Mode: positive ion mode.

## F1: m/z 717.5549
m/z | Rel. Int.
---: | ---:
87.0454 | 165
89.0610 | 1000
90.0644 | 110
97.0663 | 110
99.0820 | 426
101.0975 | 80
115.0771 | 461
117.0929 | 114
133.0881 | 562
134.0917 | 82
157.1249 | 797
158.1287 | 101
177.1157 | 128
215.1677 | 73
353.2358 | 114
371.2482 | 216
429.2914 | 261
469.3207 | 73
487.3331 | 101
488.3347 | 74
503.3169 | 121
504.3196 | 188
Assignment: Tentative composition C36H78NO12+. The selected precursor is its M+1 isotope peak. Elutes at 793 s.

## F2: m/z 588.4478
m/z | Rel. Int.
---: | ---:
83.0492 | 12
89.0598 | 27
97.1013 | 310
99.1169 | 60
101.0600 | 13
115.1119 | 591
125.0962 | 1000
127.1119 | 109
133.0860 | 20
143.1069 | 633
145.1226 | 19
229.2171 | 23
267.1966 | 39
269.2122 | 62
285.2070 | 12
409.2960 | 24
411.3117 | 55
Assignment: Tentative composition C32H62NO8+. Estimated probability 0.55. Elutes at 778 s.
Peak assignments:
- 411.3117 C24H43O5+
- 269.2122 C16H29O3+
- 143.1069 C8H15O2+
- 127.1119 C8H15O+
- 125.0962 C8H13O+
- 115.1119 C7H15O+
- 99.1169 C7H15+
- 97.1013 C7H13+

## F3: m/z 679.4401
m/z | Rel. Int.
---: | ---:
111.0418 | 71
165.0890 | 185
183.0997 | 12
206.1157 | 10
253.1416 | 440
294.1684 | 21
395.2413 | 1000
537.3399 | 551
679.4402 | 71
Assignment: Ion formula C33H68KO11+; adduct and structure open. This ion alone may not settle the call. Elutes at 777 s.

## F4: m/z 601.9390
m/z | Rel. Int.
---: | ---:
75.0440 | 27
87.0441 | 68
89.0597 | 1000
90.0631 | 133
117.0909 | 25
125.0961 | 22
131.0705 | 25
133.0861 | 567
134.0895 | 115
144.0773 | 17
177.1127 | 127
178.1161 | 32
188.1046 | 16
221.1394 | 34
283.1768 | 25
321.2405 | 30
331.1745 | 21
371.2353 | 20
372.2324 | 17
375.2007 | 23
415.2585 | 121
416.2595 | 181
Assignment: Small ions: 89.0597 C4H9O2+, 87.0441 C4H7O2+. No formula scored well. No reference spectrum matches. Elutes at 781 s.

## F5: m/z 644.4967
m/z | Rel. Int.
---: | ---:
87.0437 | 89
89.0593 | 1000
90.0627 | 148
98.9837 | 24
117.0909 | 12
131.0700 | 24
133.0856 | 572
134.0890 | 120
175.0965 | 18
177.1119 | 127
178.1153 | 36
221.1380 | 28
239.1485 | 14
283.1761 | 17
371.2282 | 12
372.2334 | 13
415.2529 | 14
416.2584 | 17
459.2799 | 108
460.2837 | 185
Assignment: Likely formula C32H66O11 ([M+NH4]+, ion C32H70NO11+). Class: Organooxygen compounds. Estimated probability 0.88. Elutes at 817 s.
Structure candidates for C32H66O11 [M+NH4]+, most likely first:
- CCCCCCCCCCCCOCCOCCOCCOCCOCCOCCOCCOCCOCCOCCO (37%)
- CC(C)CC(C)CC(CC(C)C)OCCOCCOCCOCCOCCOCCOCCOCCOCCOCCO (6%)
- CCCCCCCCCCC(C)OCCOCCOCCOCCOCCOCCOCCOCCOCCOCCO (in silico) (4%)
- none of these (53%)
Peak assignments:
- 459.2799 C20H43O11+
- 177.1119 C8H17O4+
- 89.0593 C4H9O2+
- 87.0437 C4H7O2+

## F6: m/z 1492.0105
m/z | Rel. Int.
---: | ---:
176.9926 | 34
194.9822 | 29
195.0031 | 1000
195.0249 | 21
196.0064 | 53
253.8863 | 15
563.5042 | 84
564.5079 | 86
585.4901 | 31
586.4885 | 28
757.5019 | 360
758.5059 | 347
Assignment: Tentative composition C78H150NaO20P2+. Elutes at 797 s.
Peak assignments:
- 195.0031 C3H9NaO6P+

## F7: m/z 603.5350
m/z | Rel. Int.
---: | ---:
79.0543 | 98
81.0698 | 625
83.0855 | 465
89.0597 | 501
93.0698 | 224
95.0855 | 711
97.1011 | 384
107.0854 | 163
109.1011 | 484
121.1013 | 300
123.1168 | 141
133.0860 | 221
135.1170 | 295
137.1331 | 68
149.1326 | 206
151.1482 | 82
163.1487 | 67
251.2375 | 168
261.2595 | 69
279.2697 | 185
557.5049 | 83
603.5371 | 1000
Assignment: Likely formula C39H72O5 ([M+H-H2O]+, ion C39H71O4+). Class: Glycerolipids. Estimated probability 0.82. Elutes at 823 s.
Peak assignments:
- 603.5371 C39H71O4+ (precursor)
- 251.2375 C17H31O+
- 163.1487 C12H19+
- 151.1482 C11H19+
- 149.1326 C11H17+
- 137.1331 C10H17+
- 135.1170 C10H15+
- 123.1168 C9H15+
- 121.1013 C9H13+
- 109.1011 C8H13+
- 107.0854 C8H11+
- 97.1011 C7H13+
- 95.0855 C7H11+
- 93.0698 C7H9+
- 83.0855 C6H11+
- 81.0698 C6H9+
- 79.0543 C6H7+

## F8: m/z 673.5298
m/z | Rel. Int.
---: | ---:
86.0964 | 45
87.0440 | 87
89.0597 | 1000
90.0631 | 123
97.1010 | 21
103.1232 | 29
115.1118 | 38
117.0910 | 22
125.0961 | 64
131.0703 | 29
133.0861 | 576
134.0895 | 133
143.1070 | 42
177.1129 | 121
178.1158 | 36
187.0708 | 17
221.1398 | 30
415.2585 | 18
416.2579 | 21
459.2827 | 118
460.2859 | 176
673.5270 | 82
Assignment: Tentative composition C34H74NO11+. The selected precursor is its M+1 isotope peak. Estimated probability 0.58. Elutes at 776 s.

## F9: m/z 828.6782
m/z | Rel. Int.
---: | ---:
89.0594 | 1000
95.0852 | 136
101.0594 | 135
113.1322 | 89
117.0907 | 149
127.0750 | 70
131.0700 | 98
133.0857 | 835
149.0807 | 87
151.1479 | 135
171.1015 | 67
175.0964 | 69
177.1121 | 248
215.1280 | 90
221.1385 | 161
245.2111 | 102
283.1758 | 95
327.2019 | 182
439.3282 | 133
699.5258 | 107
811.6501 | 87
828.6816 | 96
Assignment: Small ions: 171.1015 C9H15O3+, 151.1479 C11H19+, 131.0700 C6H11O3+, 117.0907 C6H13O2+, 113.1322 C8H17+, 101.0594 C5H9O2+, 95.0852 C7H11+, 89.0594 C4H9O2+. No formula scored well. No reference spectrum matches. Elutes at 821 s.

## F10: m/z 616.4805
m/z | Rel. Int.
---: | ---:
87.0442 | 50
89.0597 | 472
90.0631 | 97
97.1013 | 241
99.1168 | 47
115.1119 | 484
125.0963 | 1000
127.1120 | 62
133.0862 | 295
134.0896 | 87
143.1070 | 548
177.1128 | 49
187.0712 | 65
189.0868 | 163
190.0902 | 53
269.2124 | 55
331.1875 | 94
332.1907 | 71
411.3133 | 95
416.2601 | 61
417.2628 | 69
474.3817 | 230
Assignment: Small ions: 143.1070 C8H15O2+, 127.1120 C8H15O+, 125.0963 C8H13O+, 115.1119 C7H15O+, 97.1013 C7H13+, 89.0597 C4H9O2+. No formula scored well. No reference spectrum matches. Elutes at 777 s.

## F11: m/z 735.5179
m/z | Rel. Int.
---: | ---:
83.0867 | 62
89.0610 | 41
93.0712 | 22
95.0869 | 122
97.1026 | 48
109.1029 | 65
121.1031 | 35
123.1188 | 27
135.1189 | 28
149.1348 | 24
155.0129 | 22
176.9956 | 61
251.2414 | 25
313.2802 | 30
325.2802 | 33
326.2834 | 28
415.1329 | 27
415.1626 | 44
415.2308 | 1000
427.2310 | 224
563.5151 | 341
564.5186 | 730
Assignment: Tentative composition C39H76O10P+. This ion alone may not settle the call. Elutes at 823 s.

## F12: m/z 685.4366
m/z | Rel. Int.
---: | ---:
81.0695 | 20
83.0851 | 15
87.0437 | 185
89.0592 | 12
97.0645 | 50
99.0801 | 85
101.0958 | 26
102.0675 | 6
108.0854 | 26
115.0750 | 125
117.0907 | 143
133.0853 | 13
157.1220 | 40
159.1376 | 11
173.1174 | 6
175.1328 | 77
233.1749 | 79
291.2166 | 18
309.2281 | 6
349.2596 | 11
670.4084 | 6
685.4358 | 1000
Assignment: Ion formula C42H63NaO4P+; adduct and structure open. This ion alone may not settle the call. Elutes at 787 s.

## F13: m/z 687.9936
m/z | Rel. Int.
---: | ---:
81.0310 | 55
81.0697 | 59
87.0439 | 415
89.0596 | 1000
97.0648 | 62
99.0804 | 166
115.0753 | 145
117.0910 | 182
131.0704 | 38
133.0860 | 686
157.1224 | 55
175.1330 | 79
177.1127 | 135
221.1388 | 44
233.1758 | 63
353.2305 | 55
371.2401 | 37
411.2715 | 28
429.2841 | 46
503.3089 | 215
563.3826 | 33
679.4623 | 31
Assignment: Small ions: 157.1224 C9H17O2+, 117.0910 C6H13O2+, 115.0753 C6H11O2+, 99.0804 C6H11O+, 97.0648 C6H9O+, 89.0596 C4H9O2+, 87.0439 C4H7O2+, 81.0697 C6H9+. No formula scored well. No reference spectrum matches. Elutes at 785 s.

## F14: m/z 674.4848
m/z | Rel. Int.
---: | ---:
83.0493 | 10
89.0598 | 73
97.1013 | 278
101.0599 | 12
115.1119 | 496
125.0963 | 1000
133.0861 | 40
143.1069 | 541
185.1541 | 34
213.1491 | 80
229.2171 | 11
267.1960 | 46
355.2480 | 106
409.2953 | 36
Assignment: Likely formula C36H64O10 ([M+NH4]+, ion C36H68NO10+). Estimated probability 0.83. Elutes at 777 s.
Peak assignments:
- 355.2480 C20H35O5+
- 267.1960 C16H27O3+
- 213.1491 C12H21O3+
- 143.1069 C8H15O2+
- 125.0963 C8H13O+
- 115.1119 C7H15O+
- 97.1013 C7H13+

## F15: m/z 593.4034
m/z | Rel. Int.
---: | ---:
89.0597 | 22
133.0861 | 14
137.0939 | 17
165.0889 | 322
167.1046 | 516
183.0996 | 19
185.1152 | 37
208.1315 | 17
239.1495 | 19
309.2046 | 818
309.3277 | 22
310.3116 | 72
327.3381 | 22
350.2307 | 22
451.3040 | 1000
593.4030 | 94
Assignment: No formula scored well. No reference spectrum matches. Elutes at 775 s.

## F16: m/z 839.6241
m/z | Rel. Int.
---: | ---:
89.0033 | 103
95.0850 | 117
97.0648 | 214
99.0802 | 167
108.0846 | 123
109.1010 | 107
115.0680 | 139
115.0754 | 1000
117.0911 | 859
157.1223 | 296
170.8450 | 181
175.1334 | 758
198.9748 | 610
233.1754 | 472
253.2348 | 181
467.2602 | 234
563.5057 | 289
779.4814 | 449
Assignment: Small ions: 157.1223 C9H17O2+, 117.0911 C6H13O2+, 115.0754 C6H11O2+, 109.1010 C8H13+, 99.0802 C6H11O+, 97.0648 C6H9O+, 95.0850 C7H11+. No formula scored well. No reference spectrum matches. Elutes at 797 s.

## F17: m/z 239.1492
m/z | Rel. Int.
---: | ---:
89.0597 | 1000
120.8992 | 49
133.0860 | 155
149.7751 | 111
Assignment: [M+H]+ of C10H22O6; best candidate, uncertain: pentaethylene glycol, OCCOCCOCCOCCOCCO. Estimated probability 0.59. Elutes at 797 s.
Structure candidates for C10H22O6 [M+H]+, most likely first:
- pentaethylene glycol, OCCOCCOCCOCCOCCO (59%)
- none of these (41%)
Peak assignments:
- 89.0597 C4H9O2+

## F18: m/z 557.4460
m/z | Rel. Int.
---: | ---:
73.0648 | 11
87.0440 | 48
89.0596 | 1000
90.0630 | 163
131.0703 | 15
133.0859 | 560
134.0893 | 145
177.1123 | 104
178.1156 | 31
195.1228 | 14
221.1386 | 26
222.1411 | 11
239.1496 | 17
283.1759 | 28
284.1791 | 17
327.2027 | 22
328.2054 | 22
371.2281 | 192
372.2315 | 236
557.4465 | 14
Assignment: Likely Octaethylene glycol monododecyl ether, CCCCCCCCCCCCOCCOCCOCCOCCOCCOCCOCCOCCO or a close isomer (C28H58O9, [M+NH4]+). Class: Organooxygen compounds. The selected precursor is its M+1 isotope peak. Estimated probability 0.70. Elutes at 792 s.

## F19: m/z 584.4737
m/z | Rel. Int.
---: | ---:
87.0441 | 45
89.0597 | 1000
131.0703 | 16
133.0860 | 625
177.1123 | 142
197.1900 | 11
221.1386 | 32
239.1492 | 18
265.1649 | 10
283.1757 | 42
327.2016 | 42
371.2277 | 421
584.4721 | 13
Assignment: [M+NH4]+ of C30H62O9; a weak lead is CCCCCCCCCCCCCCOCCOCCOCCOCCOCCOCCOCCOCCO or something close to it. Class: Organooxygen compounds. Estimated probability 0.60. Elutes at 816 s.
Structure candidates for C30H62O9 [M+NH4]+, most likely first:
- CCCCCCCCCCCCCCOCCOCCOCCOCCOCCOCCOCCOCCO (60%)
- none of these (40%)
Peak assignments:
- 584.4721 C30H66NO9+ (precursor)
- 371.2277 C16H35O9+
- 327.2016 C14H31O8+
- 283.1757 C12H27O7+
- 177.1123 C8H17O4+
- 89.0597 C4H9O2+
- 87.0441 C4H7O2+

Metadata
Organism or sample type: Escherichia coli
Acquired on: Orbitrap ID-X
Study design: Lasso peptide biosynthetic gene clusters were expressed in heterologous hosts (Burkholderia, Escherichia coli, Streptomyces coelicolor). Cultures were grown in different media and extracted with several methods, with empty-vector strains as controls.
Method: Orbitrap ID-X LC-MS/MS
Medium: M20
Extract: XAD resin
Data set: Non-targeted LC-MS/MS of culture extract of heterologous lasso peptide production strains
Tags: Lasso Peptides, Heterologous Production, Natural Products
